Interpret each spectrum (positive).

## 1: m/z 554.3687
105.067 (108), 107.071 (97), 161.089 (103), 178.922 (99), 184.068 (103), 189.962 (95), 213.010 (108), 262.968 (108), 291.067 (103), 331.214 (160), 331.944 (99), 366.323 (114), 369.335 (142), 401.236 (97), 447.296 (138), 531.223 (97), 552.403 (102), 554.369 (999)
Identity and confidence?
Best ion formula, uncertain: C30H52NO8+. The call may need more than this one scan. Retention time: 10.2 min.

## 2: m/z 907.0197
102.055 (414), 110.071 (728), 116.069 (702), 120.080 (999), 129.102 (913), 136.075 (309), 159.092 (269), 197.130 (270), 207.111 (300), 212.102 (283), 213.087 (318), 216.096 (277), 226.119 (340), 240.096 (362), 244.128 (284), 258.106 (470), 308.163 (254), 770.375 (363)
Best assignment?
Fragments with one fitting formula: 120.080 C8H10N+, 116.069 C5H10NO2+, 102.055 C4H8NO2+. Often a marker: 120.080 (phenylalanine immonium); isomers are possible. No confident formula. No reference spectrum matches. Retention time: 6.9 min.

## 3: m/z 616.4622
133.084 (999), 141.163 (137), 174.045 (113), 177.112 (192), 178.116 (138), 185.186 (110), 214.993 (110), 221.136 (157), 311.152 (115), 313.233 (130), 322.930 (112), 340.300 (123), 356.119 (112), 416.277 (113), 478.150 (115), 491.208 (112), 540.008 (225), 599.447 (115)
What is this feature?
[M+NH4]+ of C30H62O11; a weak lead is CCCCCCCCCCOCCOCCOCCOCCOCCOCCOCCOCCOCCOCCO or something close to it. Retention time: 8.6 min.

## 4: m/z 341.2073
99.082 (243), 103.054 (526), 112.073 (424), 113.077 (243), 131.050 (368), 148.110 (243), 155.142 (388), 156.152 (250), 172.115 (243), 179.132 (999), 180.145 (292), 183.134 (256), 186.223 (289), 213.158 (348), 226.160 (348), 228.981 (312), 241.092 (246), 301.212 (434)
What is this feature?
Fragments with one fitting formula: 103.054 C8H7+. No confident formula. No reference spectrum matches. Retention time: 8.8 min.

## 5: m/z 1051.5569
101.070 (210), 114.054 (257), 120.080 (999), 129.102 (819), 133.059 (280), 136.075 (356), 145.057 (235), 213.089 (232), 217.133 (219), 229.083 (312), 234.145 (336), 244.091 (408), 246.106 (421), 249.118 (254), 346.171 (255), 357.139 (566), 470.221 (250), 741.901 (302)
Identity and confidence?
Fragments with one fitting formula: 101.070 C4H9N2O+. No confident formula. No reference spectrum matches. Retention time: 6.8 min.

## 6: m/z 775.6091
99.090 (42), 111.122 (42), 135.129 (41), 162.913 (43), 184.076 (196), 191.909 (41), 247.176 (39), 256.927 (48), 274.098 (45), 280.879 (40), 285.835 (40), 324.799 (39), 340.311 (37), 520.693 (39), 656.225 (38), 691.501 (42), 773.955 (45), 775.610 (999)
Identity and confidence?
Fragments with one fitting formula: 99.090 C5H11N2+. No confident formula. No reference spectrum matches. Retention time: 12.8 min.

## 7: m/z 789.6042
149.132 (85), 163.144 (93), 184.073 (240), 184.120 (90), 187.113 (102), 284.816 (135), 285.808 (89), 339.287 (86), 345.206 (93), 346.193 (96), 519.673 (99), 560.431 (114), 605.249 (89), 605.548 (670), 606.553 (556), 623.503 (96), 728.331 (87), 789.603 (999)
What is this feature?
Fragments with one fitting formula: 149.132 C11H17+. No confident formula. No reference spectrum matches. Retention time: 13.2 min.

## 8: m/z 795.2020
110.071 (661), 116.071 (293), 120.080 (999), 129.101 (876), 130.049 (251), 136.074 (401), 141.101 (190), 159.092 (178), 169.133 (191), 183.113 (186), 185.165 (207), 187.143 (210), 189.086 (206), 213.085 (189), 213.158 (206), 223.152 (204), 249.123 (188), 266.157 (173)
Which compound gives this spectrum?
Fragments with one fitting formula: 120.080 C8H10N+, 116.071 C5H10NO2+. Often a marker: 120.080 (phenylalanine immonium); isomers are possible. No confident formula. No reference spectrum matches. Retention time: 6.8 min.

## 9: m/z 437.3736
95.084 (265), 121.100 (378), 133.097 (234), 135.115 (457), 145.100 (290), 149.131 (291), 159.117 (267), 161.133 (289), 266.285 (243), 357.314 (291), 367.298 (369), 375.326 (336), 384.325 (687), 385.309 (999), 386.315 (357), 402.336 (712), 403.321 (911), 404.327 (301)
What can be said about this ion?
Mass differences fit H2O + NH3 to 402.336. Ranked ion formulas (unconfirmed): C26H49N2O3+ 0.61. If right, neutral C26H48N2O3, [M+H]+. If C26H49N2O3+: fragment formulas: 402.336 C26H44NO2+, 384.325 C26H42NO+, 375.326 C25H43O2+, 357.314 C25H41O+, 161.133 C12H17+, 149.131 C11H17+, 145.100 C11H13+, 133.097 C5H13N2O2+, 121.100 C9H13+, 95.084 C7H11+. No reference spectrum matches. Retention time: 9.0 min.

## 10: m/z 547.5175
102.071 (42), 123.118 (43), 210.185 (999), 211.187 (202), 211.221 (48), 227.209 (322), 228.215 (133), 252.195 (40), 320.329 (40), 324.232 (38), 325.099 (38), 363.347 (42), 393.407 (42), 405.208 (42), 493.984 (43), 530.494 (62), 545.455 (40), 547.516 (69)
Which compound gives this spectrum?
Ranked ion formulas (unconfirmed): C35H67N2O2+ 0.81. If C35H67N2O2+: assigned ions: 530.494 C35H64NO2+, 393.407 C27H53O+, 320.329 C22H42N+, 227.209 C13H27N2O+, 210.185 C13H24NO+. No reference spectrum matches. Retention time: 12.8 min.

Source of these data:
Organism: Homo sapiens
Instrument: maXis
This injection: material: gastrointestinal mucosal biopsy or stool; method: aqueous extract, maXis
Project: Human dataset
MassIVE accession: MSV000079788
